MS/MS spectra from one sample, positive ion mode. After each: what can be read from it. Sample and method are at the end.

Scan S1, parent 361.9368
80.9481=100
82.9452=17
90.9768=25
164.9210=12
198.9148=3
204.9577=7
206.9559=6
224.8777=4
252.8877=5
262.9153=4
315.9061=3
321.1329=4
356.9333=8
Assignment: Reads as inorganic or metal-containing ion. Retention 0.6 min.

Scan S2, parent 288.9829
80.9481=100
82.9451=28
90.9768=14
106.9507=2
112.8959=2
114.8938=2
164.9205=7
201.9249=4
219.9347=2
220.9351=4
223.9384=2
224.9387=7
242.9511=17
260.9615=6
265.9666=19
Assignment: Reads as inorganic or metal-containing ion. Retention 0.6 min.

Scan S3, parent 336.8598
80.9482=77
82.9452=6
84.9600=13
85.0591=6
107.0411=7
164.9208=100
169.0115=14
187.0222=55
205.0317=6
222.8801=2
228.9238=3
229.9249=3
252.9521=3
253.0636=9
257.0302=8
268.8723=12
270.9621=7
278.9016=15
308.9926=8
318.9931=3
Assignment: Reads as inorganic or metal-containing ion. This scan alone may not settle the call. Retention 0.7 min.

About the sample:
Source given for the study: environmental samples
Instrument: Q Exactive
Preparation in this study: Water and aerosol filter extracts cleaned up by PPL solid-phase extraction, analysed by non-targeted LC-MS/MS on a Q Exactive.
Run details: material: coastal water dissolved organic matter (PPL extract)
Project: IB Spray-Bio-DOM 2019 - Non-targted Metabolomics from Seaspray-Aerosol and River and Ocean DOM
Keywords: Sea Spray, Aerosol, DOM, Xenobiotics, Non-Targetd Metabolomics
